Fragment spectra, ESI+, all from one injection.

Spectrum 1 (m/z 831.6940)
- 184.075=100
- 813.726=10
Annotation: Likely formula C47H95N2O7P ([M+H]+, ion C47H96N2O7P+). (p = 0.82). Observed at 22.6 min.
Peak assignments: 184.075: C12H10NO+

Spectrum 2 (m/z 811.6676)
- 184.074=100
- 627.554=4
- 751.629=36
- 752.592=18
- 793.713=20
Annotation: Tentative composition C47H92N2O6P+. Observed at 22.6 min.

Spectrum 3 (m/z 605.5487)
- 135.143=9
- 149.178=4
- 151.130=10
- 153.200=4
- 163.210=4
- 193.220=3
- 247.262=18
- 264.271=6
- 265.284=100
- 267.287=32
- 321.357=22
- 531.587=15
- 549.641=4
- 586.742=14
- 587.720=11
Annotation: The ion is C39H73O4+. A better scan would help confirm this. Observed at 22.4 min.

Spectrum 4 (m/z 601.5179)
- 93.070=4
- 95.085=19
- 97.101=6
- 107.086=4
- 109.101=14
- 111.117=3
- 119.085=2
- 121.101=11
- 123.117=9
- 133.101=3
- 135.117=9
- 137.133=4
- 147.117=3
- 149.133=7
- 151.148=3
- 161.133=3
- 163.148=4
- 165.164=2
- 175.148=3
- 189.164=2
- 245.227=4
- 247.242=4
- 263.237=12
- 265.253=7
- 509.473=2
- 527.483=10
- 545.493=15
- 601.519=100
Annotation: Tentative composition C39H69O4+. (p = 0.85). Observed at 22.5 min.
Peak assignments: 601.519: precursor; 545.493: C36H65O3+; 527.483: C36H63O2+; 509.473: C36H61O+; 265.253: C18H33O+; 263.237: C18H31O+; 247.242: C18H31+; 245.227: C18H29+; 189.164: C14H21+; 175.148: C13H19+; 165.164: C12H21+; 163.148: C12H19+; 161.133: C12H17+; 151.148: C11H19+; 149.133: C11H17+; 147.117: C11H15+; 137.133: C10H17+; 135.117: C10H15+; 133.101: C10H13+; 123.117: C9H15+; 121.101: C9H13+; 119.085: C9H11+; 111.117: C8H15+; 109.101: C8H13+; 107.086: C8H11+; 97.101: C7H13+; 95.085: C7H11+; 93.070: C7H9+

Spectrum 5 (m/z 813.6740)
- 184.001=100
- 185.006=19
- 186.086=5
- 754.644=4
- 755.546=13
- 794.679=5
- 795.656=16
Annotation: Tentative composition C47H92N2O6P+. The selected precursor is its M+2 isotope peak. Observed at 22.5 min.

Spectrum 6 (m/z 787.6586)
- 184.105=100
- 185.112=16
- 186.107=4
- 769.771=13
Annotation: Tentative composition C45H90N2O6P+. The selected precursor is its M+2 isotope peak. Observed at 22.5 min.

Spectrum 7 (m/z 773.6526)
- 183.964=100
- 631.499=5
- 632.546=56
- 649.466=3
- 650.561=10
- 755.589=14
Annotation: Tentative composition C44H90N2O6P+. A better scan would help confirm this. Some main peaks are unassigned, so the spectrum may be mixed. Observed at 22.6 min.

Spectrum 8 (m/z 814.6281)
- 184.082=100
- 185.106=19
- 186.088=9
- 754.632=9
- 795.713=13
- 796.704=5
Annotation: Tentative composition C46H89NO8P+. A better scan would help confirm this. Observed at 22.2 min.

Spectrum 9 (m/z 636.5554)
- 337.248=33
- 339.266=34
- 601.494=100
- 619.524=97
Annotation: Tentative composition C39H74NO5+. A better scan would help confirm this. Some main peaks are unassigned, so the spectrum may be mixed. Observed at 22.5 min.

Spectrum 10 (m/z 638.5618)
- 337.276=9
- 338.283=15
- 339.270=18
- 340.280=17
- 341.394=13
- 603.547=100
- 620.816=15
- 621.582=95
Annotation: Likely inorganic or metal-containing ion. (p = 0.80). Observed at 22.6 min.

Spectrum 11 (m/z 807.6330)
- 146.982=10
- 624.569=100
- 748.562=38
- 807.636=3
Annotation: Tentatively the lipid SM 40:2;O2 (C45H89N2O6P, [M+Na]+). (p = 0.51). Observed at 22.3 min.
Peak assignments: 807.636: precursor; 748.562: C42H80NNaO6P+; 146.982: C2H5NaO4P+

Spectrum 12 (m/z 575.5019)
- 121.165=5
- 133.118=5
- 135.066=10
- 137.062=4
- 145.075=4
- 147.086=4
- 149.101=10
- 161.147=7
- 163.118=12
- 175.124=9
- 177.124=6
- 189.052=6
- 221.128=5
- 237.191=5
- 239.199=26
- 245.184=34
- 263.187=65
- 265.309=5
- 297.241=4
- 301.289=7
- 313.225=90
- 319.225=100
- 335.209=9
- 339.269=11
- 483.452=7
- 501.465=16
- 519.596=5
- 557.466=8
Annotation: Tentative composition C37H67O4+. A better scan would help confirm this. Observed at 22.4 min.

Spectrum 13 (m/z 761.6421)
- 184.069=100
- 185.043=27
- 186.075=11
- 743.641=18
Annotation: The ion is C43H88N2O6P+. The selected precursor is its M+2 isotope peak. Observed at 22.3 min.

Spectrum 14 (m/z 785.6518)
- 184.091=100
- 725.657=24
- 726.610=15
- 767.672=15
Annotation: The ion is C45H90N2O6P+. A better scan would help confirm this. Some main peaks are unassigned, so the spectrum may be mixed. Observed at 22.6 min.

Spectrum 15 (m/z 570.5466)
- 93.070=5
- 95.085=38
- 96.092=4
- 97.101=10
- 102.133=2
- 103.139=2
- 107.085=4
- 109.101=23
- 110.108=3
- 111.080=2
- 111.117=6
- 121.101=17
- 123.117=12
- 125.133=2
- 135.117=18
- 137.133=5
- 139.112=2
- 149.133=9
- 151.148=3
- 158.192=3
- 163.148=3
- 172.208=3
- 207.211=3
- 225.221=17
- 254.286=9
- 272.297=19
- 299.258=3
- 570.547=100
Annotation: Tentative composition C35H72NO4+. A better scan would help confirm this. (p = 0.76). Observed at 22.7 min.
Peak assignments: 570.547: precursor; 299.258: C18H35O3+; 225.221: C15H29O+; 207.211: C15H27+; 163.148: C12H19+; 151.148: C11H19+; 149.133: C11H17+; 139.112: C9H15O+; 137.133: C10H17+; 135.117: C10H15+; 125.133: C9H17+; 123.117: C9H15+; 121.101: C9H13+; 111.117: C8H15+; 111.080: C7H11O+; 109.101: C8H13+; 107.085: C8H11+; 97.101: C7H13+; 95.085: C7H11+; 93.070: C7H9+

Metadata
Source: Homo sapiens
Mass spectrometer: LTQ Velos ETD
Study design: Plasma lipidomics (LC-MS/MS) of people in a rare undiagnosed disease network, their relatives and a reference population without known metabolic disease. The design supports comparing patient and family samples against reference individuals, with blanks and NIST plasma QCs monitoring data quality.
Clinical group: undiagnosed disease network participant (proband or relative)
Method: LC-MS/MS lipidomics positive mode
Material: blood plasma
Project: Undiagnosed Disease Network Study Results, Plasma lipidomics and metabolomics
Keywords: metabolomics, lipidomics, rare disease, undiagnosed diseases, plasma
